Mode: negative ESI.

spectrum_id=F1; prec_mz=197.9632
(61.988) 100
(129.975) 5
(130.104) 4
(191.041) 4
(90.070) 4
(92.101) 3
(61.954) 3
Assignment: Tentative formulas, best first: C4H5ClNO4S- (score 0.28, explains 46%). Retention time: 7.6 min. Energy setting: 35.

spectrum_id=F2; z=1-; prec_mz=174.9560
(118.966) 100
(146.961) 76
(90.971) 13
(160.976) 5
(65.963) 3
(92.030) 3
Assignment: Likely calcium adduct ion: CaC3H3O6-. (p = 0.89). Retention time: 7.6 min. Energy setting: 35.

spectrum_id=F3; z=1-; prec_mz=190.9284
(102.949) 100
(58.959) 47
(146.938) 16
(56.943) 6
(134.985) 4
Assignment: Likely inorganic or metal-containing ion. (p = 0.80). Retention time: 7.6 min. Energy setting: 35.

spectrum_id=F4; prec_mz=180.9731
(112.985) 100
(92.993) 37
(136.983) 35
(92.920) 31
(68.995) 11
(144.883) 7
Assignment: Likely inorganic or metal-containing ion. (p = 0.80). Retention time: 7.6 min. Energy setting: 35.

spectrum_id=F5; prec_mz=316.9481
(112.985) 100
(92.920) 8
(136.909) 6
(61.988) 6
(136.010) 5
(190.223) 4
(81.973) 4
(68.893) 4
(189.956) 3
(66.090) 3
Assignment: Likely inorganic or metal-containing ion. (p = 0.80). Retention time: 7.6 min. Energy setting: 35.

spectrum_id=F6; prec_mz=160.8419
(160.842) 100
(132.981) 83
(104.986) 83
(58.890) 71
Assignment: Likely inorganic or metal-containing ion. A better scan would help confirm this. (p = 0.78). Retention time: 7.6 min. Energy setting: 35.

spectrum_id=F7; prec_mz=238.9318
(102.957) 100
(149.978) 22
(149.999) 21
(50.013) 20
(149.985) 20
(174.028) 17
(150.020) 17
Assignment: Likely inorganic or metal-containing ion. (p = 0.80). Retention time: 7.6 min. Energy setting: 35.

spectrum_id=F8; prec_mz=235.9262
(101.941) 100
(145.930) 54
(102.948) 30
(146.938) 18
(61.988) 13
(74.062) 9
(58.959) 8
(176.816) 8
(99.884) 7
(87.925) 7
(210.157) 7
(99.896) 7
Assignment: Likely inorganic or metal-containing ion. (p = 0.80). Retention time: 7.6 min. Energy setting: 35.

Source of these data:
Sample origin: Vibrio cholerae
Mass spectrometer: Thermo Fusion Orbitrap
Material: bacterial cells
Method: rp neg
Strain: N16961 background
Dataset: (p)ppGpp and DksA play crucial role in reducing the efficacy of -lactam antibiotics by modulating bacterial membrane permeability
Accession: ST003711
